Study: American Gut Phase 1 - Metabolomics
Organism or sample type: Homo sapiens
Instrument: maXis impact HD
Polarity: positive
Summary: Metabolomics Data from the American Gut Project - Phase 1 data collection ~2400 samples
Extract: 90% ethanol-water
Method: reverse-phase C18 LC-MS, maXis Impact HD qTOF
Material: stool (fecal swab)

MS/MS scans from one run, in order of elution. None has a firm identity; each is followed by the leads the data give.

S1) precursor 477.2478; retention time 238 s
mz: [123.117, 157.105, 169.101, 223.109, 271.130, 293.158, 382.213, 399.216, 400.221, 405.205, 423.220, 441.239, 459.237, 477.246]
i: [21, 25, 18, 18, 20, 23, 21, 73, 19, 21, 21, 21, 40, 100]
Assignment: Best ion formula, uncertain: C26H37O8+. This scan alone may not settle the call.

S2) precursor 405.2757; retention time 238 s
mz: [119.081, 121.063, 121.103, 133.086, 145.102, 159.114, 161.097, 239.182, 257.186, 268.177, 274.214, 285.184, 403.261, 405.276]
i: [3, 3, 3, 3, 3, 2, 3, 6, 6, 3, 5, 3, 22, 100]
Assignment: Low-mass fragments fit 145.102 C11H13+, 119.081 C4H11N2O2+. Formula: undetermined. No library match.

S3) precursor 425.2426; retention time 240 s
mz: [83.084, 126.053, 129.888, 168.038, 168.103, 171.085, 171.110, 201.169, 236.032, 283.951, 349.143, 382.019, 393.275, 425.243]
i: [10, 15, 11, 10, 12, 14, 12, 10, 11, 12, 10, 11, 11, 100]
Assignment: Best ion formula, uncertain: C23H34N2NaO4+. Another ion of the same compound would help confirm this.

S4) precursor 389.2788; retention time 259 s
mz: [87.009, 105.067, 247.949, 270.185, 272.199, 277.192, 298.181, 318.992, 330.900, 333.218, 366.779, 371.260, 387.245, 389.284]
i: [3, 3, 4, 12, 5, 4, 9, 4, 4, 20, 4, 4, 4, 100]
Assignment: Ranked ion formulas (unconfirmed): C23H37N2O3+ (score 0.13, explains 40%). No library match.

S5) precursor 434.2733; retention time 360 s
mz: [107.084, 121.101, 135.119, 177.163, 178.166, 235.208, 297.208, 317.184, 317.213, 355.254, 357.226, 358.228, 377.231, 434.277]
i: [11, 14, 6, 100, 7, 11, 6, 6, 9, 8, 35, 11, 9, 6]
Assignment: Likely formula C21H36O8 ([M+NH4]+, ion C21H40NO8+). This scan alone may not settle the call. Estimated probability 0.72.
Peak formulas, by exact mass: 121.101 C9H13+; 177.163 C13H21+; 357.226 C19H33O6+; 434.277 precursor

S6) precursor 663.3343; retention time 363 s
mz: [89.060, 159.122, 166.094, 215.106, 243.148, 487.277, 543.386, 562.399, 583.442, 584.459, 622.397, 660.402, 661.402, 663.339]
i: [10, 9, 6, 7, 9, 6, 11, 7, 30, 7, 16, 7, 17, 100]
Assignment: Low-mass fragments fit 89.060 C4H9O2+. Often a marker: 89.060 (polyethylene glycol unit); isomers are possible. Formula: undetermined. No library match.

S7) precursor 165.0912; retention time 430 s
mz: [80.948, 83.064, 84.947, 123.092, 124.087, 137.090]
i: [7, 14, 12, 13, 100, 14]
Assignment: Best ion formula, uncertain: C10H13O2+. This scan alone may not settle the call.

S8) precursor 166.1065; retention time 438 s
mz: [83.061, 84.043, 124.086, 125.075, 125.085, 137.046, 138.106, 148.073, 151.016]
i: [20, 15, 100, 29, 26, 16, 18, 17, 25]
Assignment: Low-mass fragments fit 124.086 C6H10N3+, 83.061 C4H7N2+. Formula: undetermined. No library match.

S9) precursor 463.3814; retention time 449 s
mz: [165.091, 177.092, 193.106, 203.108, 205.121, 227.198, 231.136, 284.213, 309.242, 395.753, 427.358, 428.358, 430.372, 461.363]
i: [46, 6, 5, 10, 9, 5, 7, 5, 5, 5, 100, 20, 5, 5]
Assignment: Best ion formula, uncertain: C26H55O4S+. Estimated probability 0.51.
Peak formulas, by exact mass: 427.358 C26H51O2S+

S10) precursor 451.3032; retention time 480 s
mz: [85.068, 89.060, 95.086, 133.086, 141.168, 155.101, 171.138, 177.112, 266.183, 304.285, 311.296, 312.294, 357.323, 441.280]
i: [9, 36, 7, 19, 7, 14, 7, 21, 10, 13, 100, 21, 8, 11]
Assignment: Best ion formula, uncertain: C24H44NaO6+.

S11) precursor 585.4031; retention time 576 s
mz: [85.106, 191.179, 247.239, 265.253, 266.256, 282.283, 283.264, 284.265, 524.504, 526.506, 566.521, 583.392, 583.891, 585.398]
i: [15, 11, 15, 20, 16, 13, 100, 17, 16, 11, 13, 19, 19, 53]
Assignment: Formula: undetermined. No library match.

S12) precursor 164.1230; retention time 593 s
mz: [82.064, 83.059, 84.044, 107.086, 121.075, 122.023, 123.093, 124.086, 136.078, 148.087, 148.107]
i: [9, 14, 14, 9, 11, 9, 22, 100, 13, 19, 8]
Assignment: Formula: undetermined. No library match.

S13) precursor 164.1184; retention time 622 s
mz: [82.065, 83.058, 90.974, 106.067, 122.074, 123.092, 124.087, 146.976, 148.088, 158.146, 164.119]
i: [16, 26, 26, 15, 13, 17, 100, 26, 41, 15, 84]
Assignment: Best ion formula, uncertain: C9H14N3+. This scan alone may not settle the call.
